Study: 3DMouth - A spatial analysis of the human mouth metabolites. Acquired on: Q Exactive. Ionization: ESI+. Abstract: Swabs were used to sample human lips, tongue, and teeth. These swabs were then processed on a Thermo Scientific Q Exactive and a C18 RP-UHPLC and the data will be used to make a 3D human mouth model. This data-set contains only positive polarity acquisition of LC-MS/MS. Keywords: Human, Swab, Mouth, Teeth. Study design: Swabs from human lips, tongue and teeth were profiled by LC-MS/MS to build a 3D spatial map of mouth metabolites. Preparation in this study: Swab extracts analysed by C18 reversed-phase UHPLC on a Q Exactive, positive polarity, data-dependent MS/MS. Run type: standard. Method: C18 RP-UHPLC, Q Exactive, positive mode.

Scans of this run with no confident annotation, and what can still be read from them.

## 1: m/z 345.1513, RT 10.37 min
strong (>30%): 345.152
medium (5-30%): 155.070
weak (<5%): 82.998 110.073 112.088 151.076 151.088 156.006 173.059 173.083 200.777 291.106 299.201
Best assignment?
Tentatively bis[2-(2-hydroxyethoxy)ethyl] hexanedioate, O=C(CCCCC(=O)OCCOCCO)OCCOCCO (C14H26O8, [M+Na]+). Likely class: Fatty Acyls. Another ion of the same compound would help confirm this. (p = 0.69).
Fragment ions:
- m/z 82.998 H3O5+
- m/z 151.076 C9H11O2+
- m/z 173.083 C8H13O4+
- m/z 345.152 precursor

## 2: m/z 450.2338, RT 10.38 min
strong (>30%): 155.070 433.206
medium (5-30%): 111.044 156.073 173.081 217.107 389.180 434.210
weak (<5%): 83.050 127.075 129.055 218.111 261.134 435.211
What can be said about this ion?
Likely 1,4,7,14,17,20-hexaoxacyclohexacosane-8,13,21,26-tetrone, O=C1CCCCC(=O)OCCOCCOC(=O)CCCCC(=O)OCCOCCO1 (C20H32O10, [M+NH4]+). Likely class: Carboxylic acids and derivatives. (p = 0.74).
Candidates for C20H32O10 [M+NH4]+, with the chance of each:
- 1,4,7,14,17,20-hexaoxacyclohexacosane-8,13,21,26-tetrone, O=C1CCCCC(=O)OCCOCCOC(=O)CCCCC(=O)OCCOCCO1 (0.74)
- not listed (0.26)
Fragment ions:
- m/z 83.050 C5H7O+
- m/z 111.044 C6H7O2+
- m/z 155.070 C8H11O3+
- m/z 173.081 C8H13O4+
- m/z 217.107 C10H17O5+
- m/z 389.180 C18H29O9+ (C2H7NO lost)
- m/z 433.206 C20H33O10+ (NH3 lost)

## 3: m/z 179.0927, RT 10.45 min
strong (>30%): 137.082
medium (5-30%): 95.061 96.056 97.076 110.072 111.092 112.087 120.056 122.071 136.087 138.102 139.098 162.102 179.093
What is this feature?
Ion C8H11N4O+, likely [M+H]+ of C8H10N4O; structure open. (p = 0.85).
Fragment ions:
- m/z 95.061 C5H7N2+ (C3H4N2O lost)
- m/z 96.056 C4H6N3+ (C4H5NO lost)
- m/z 97.076 C5H9N2+ (C3H2N2O lost)
- m/z 110.072 C5H8N3+ (C3H3NO lost)
- m/z 111.092 C6H11N2+ (C2N2O lost)
- m/z 112.087 C5H10N3+ (C3HNO lost)
- m/z 120.056 C6H6N3+ (C2H5NO lost)
- m/z 122.071 C6H8N3+ (C2H3NO lost)
- m/z 136.087 C7H10N3+ (HNCO lost)
- m/z 137.082 C6H9N4+ (C2H2O lost)
- m/z 179.093 precursor

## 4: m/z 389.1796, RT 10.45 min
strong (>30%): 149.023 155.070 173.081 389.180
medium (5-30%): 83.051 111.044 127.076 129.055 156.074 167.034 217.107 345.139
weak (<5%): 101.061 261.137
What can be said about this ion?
Tentatively 1,4,7,14,17-pentaoxacyclotricosane-8,13,18,23-tetrone, O=C1CCCCC(=O)OCCOC(=O)CCCCC(=O)OCCOCCO1 (C18H28O9, [M+H]+). (p = 0.65).
Candidates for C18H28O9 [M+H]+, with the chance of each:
- 1,4,7,14,17-pentaoxacyclotricosane-8,13,18,23-tetrone, O=C1CCCCC(=O)OCCOC(=O)CCCCC(=O)OCCOCCO1 (0.65)
- not listed (0.35)
Fragment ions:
- m/z 83.051 C5H7O+
- m/z 101.061 C5H9O2+
- m/z 111.044 C6H7O2+
- m/z 127.076 C7H11O2+
- m/z 129.055 C6H9O3+
- m/z 149.023 C8H5O3+
- m/z 155.070 C8H11O3+
- m/z 167.034 C8H7O4+
- m/z 173.081 C8H13O4+
- m/z 217.107 C10H17O5+
- m/z 261.137 C12H21O6+
- m/z 389.180 precursor

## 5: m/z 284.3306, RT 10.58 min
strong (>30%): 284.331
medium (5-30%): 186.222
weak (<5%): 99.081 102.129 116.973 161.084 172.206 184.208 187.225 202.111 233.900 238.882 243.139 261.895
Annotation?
Ion formula probably C19H42N+. This scan alone may not settle the call. (p = 0.81).
Fragment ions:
- m/z 102.129 C6H16N+
- m/z 172.206 C11H26N+
- m/z 184.208 C12H26N+
- m/z 186.222 C12H28N+ (C7H14 lost)
- m/z 284.331 precursor

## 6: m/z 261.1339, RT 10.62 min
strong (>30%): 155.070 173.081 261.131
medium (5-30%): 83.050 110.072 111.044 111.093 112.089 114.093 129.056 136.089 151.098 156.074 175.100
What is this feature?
Ion formula probably C11H18N4NaO2+. Another ion of the same compound would help confirm this. (p = 0.61).
Fragment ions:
- m/z 83.050 C5H7O+
- m/z 110.072 C5H8N3+
- m/z 111.044 C6H7O2+
- m/z 111.093 C6H11N2+
- m/z 112.089 C5H10N3+
- m/z 114.093 C6H12NO+
- m/z 136.089 C7H10N3+
- m/z 261.131 precursor

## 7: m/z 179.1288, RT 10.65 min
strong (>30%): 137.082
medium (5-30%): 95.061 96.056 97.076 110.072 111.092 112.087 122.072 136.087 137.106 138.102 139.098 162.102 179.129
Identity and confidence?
Ion formula C9H15N4+; adduct and structure open. This scan alone may not settle the call. (p = 0.95).
Fragment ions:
- m/z 95.061 C5H7N2+ (C4H8N2 lost)
- m/z 96.056 C4H6N3+ (C5H9N lost)
- m/z 97.076 C5H9N2+ (C4H6N2 lost)
- m/z 110.072 C5H8N3+ (C4H7N lost)
- m/z 111.092 C6H11N2+ (C3H4N2 lost)
- m/z 112.087 C5H10N3+ (C4H5N lost)
- m/z 122.072 C6H8N3+ (C3H7N lost)
- m/z 136.087 C7H10N3+ (C2H5N lost)
- m/z 137.082 C6H9N4+ (C3H6 lost)
- m/z 137.106 C8H13N2+ (CH2N2 lost)
- m/z 138.102 C7H12N3+ (C2H3N lost)
- m/z 139.098 C6H11N4+ (C3H4 lost)
- m/z 162.102 C9H12N3+ (NH3 lost)
- m/z 179.129 precursor

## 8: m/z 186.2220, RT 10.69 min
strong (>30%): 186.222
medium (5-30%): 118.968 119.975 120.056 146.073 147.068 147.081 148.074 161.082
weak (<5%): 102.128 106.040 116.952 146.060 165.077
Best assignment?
Ion formula probably C12H28N+. Possibly formed in the source.
